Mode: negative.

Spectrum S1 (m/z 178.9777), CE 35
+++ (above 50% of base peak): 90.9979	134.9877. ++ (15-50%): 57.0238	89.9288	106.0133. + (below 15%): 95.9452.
Reads as inorganic or metal-containing ion. This scan alone may not settle the call. Retention time: 3.9 min.

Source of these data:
Species: Vibrio cholerae
Mass spectrometer: Thermo Fusion Orbitrap
Method: rp neg
Strain: N16961 background
Material: bacterial cells
Dataset: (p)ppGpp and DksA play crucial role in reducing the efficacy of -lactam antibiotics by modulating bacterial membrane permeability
